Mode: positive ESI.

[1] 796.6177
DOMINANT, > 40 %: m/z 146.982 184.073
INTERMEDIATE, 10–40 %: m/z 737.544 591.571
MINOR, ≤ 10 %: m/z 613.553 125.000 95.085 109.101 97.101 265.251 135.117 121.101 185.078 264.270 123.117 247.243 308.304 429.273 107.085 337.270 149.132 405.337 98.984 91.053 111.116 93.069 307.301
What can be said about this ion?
Ion formula probably C44H88NNaO7P+. Likely class: Glycerophospholipids. Confidence 0.80. Retention 3779 s.
Assigned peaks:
146.982: C2H5NaO4P+
737.544: C41H79NaO7P+

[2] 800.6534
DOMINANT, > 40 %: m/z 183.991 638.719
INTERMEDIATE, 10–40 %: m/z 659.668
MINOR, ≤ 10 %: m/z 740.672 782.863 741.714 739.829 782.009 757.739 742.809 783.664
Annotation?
Ion formula probably C46H91NO7P+. This scan alone may not settle the call. Confidence 0.70. Retention 3786 s.
Assigned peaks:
183.991: C7H5O4P+•
659.668: C45H87O2+

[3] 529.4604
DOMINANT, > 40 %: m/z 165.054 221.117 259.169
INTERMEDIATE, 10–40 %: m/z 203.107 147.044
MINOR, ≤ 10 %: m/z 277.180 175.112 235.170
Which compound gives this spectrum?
[M+H]+ of C35H60O3; a weak lead is CCCCCCCCCCCCCCCCCCOC(=O)C=Cc1cc(C(C)(C)C)c(O)c(C(C)(C)C)c1 or something close to it. Likely class: Fatty Acyls. Confidence 0.70. Retention 3792 s.
Structure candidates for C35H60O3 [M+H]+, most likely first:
CCCCCCCCCCCCCCCCCCOC(=O)C=Cc1cc(C(C)(C)C)c(O)c(C(C)(C)C)c1: 0.70
something else: 0.30
Assigned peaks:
147.044: C9H7O2+
165.054: C9H9O3+
203.107: C13H15O2+
221.117: C13H17O3+
259.169: C17H23O2+

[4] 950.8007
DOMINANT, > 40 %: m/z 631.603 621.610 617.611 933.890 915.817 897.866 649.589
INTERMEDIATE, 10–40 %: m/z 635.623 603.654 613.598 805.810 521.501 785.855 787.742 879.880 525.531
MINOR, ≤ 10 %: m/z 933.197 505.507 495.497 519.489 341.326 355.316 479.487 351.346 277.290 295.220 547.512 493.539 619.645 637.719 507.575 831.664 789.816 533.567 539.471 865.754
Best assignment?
Ion formula C57H108NO9+; adduct and structure open. This scan alone may not settle the call. Retention 3796 s.

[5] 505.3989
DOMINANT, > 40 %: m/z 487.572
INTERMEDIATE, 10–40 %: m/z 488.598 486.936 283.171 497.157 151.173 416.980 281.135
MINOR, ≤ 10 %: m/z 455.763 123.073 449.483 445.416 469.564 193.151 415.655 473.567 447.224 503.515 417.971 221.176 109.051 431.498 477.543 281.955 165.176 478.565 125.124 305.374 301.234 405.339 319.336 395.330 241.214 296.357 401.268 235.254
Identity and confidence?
Ion formula probably C30H53N2O4+. This scan alone may not settle the call. Retention 3803 s.

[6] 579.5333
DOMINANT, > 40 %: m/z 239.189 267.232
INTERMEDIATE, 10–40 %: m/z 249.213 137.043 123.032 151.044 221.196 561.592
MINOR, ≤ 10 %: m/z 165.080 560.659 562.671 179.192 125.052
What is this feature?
Ion formula C37H71O4+; adduct and structure open. This scan alone may not settle the call. Retention 3805 s.

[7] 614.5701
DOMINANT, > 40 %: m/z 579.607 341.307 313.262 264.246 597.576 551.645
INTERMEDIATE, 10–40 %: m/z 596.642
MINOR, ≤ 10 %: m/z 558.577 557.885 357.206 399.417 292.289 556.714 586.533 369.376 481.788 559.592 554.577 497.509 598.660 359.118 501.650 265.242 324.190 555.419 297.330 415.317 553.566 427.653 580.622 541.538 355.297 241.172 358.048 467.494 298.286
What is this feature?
Ion formula probably C37H76NO5+. Retention 3806 s.

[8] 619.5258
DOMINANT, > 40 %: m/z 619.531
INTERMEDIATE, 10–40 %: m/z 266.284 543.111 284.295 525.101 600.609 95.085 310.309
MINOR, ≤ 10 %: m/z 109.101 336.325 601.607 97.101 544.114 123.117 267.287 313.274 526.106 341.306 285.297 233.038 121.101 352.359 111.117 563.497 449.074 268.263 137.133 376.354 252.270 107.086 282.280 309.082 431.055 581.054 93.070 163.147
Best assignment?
By mass alone: 163.147 C12H19+, 137.133 C10H17+, 123.117 C9H15+, 121.101 C9H13+, 111.117 C8H15+, 109.101 C8H13+, 107.086 C8H11+, 97.101 C7H13+, 95.085 C7H11+, 93.070 C7H9+. Retention 3807 s.

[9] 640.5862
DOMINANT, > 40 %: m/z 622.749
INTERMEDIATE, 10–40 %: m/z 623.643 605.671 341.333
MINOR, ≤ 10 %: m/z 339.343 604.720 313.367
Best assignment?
Ion formula probably C39H78NO5+. Some main peaks are unassigned, so the spectrum may be mixed. Retention 3811 s.

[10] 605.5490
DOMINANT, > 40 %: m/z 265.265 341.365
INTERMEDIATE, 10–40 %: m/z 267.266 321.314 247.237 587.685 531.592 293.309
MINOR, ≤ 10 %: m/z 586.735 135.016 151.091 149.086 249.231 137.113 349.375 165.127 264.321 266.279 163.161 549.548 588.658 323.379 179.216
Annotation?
Ion formula C39H73O4+; adduct and structure open. This scan alone may not settle the call. Retention 3813 s.

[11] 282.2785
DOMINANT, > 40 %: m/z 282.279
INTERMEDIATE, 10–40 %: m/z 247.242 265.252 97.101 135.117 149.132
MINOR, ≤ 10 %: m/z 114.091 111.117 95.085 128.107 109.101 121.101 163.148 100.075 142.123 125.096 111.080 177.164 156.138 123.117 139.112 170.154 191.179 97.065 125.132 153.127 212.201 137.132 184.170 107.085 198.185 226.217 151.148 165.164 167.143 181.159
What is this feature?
A weak lead: FA 18:1 amide, C18H35NO, [M+H]+. Confidence 0.61. Retention 3815 s.
Assigned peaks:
95.085: C7H11+
97.065: C6H9O+
97.101: C7H13+
100.075: C5H10NO+
107.085: C8H11+
109.101: C8H13+
111.080: C7H11O+
111.117: C8H15+
114.091: C6H12NO+
121.101: C9H13+
123.117: C9H15+
125.096: C8H13O+
125.132: C9H17+
128.107: C7H14NO+
135.117: C10H15+
137.132: C10H17+
139.112: C9H15O+
142.123: C8H16NO+
149.132: C11H17+
151.148: C11H19+
153.127: C10H17O+
156.138: C9H18NO+
165.164: C12H21+
167.143: C11H19O+
170.154: C10H20NO+
181.159: C12H21O+
184.170: C11H22NO+
198.185: C12H24NO+
212.201: C13H26NO+
226.217: C14H28NO+
247.242: C18H31+
265.252: C18H33O+
282.279: C18H36NO+ (precursor)

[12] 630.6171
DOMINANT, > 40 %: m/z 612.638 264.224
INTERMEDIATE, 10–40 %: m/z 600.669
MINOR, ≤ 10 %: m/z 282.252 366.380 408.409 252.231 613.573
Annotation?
Ion formula C42H80NO2+; adduct and structure open. This scan alone may not settle the call. Some main peaks are unassigned, so the spectrum may be mixed. Retention 3821 s.

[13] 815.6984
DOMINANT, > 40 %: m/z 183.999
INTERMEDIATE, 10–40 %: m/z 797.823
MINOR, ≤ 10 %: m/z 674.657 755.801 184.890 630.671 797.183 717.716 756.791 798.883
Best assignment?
Ion formula probably C47H96N2O6P+. This scan alone may not settle the call. Retention 3822 s.

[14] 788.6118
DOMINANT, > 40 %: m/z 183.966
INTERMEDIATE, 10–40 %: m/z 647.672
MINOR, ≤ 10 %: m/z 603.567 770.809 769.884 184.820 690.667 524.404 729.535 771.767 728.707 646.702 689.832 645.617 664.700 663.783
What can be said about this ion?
Ion formula probably C44H87NO8P+. This scan alone may not settle the call. Retention 3824 s.

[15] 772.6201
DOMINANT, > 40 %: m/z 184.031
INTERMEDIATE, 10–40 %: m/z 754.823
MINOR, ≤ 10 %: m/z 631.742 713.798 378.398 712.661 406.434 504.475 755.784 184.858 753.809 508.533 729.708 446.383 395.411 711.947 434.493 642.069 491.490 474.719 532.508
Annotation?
Ion formula probably C44H87NO7P+. Likely class: Glycerophospholipids. Confidence 0.70. Retention 3826 s.
Assigned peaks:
504.475: C33H62NO2+

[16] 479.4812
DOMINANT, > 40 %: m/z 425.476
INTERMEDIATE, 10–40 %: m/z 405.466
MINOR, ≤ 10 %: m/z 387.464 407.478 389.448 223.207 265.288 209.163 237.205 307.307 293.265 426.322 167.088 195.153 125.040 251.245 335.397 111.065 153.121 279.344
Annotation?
Ion formula probably C32H63O2+. This scan alone may not settle the call. Some main peaks are unassigned, so the spectrum may be mixed. Retention 3829 s.

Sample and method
Species: Homo sapiens
Instrument: LTQ Orbitrap Velos
This injection: treatment: MERS-CoV delta35 mutant infection; method: lipidomics, positive mode; time: 18 hours; material: Calu-3 2B4 cells
Data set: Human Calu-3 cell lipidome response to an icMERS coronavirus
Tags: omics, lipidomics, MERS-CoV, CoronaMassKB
